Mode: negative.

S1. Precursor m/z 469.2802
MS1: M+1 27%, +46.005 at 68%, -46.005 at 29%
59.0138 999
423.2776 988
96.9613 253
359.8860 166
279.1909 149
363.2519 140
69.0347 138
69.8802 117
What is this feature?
The ion is C25H41O8-. RT = 1.7 min Energy setting: 53.

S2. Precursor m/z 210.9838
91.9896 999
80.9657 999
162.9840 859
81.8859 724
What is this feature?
Likely inorganic or metal-containing ion. Confidence 0.65. RT = 5.5 min Energy setting: 53.

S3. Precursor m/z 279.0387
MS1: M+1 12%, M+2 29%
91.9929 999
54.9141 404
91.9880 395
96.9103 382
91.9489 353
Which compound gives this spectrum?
Likely inorganic or metal-containing ion. Confidence 0.65. RT = 5.3 min Energy setting: 53.

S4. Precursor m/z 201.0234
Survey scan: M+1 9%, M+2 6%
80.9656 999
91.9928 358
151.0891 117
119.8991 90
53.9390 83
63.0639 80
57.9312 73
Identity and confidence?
Likely inorganic or metal-containing ion. Confidence 0.65. RT = 3.9 min Energy setting: 53.

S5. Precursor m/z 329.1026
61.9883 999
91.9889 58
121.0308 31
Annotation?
Best ion formula, uncertain: C18H17O6-. A better scan would help confirm this. Some main peaks are unassigned, so the spectrum may be mixed. The spectrum may be mixed. RT = 4.4 min Energy setting: 53.

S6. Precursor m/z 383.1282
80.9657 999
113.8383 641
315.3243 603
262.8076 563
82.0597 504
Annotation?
Best ion formula, uncertain: C17H23N2O6S-. Some main peaks are unassigned, so the spectrum may be mixed. RT = 5.8 min Energy setting: 53.

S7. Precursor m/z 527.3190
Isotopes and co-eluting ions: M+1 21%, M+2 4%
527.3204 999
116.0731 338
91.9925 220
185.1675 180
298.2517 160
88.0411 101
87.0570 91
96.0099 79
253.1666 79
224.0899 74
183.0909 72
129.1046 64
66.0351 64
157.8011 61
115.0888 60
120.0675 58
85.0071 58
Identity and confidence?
By mass alone: 87.0570 C3H7N2O-, 66.0351 C4H4N-. RT = 8.6 min Energy setting: 53.

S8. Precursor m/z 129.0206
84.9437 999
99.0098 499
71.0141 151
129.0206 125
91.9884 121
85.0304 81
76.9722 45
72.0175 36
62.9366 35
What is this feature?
Losses from the precursor: CH2O to 99.0098. By mass alone: 71.0141 C3H3O2-. The spectrum may be mixed. RT = 2.6 min Energy setting: 53.

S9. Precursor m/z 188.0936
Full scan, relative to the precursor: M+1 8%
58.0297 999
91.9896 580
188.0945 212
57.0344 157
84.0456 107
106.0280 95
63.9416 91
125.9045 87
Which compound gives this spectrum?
By mass alone: 84.0456 C4H6NO-, 58.0297 C2H4NO-, 57.0344 C3H5O-. RT = 1.7 min Energy setting: 53.

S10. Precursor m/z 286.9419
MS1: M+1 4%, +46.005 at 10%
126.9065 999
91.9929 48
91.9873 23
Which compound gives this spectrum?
Likely inorganic or metal-containing ion. Confidence 0.65. RT = 3.0 min Energy setting: 53.

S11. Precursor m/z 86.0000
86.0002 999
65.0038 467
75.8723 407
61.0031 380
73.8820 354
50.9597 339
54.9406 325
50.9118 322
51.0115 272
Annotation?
Likely inorganic or metal-containing ion. Confidence 0.65. RT = 6.9 min Energy setting: 53.

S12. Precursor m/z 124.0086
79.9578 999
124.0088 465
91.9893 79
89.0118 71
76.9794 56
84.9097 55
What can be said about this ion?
Likely inorganic or metal-containing ion. Confidence 0.65. RT = 11.3 min Energy setting: 53.

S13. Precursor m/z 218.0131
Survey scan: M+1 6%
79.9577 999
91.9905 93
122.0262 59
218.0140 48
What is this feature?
Likely inorganic or metal-containing ion. Confidence 0.65. RT = 3.4 min Energy setting: 53.

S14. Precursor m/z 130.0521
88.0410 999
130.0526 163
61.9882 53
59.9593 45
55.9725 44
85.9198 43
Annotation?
Losses from the precursor: C2H2O to 88.0410. By mass alone: 88.0410 C3H6NO2-. The spectrum may be mixed. RT = 11.5 min Energy setting: 53.

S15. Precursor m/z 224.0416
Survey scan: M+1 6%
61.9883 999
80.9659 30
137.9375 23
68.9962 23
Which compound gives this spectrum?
Losses from the precursor: C6H10O5 to 61.9883. Candidate ion formulas, none certain: C6H10NO8- (score 0.15, explains 53%). RT = 2.6 min Energy setting: 53.

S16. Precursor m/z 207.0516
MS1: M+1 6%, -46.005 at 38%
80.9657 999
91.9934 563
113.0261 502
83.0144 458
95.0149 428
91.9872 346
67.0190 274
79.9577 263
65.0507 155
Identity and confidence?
By mass alone: 83.0144 C4H3O2-, 67.0190 C4H3O-. RT = 2.6 min Energy setting: 53.

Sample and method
Species: Mus musculus
Mass spectrometer: Thermo Q Exactive Orbitrap
Preparation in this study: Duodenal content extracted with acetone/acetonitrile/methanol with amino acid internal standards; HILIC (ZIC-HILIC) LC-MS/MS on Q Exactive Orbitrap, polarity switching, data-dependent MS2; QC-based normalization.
Time: 4 h after injection
Treatment: intracerebroventricular leptin
Dose: 3 µg per mouse
Material: duodenum intestinal content
Sample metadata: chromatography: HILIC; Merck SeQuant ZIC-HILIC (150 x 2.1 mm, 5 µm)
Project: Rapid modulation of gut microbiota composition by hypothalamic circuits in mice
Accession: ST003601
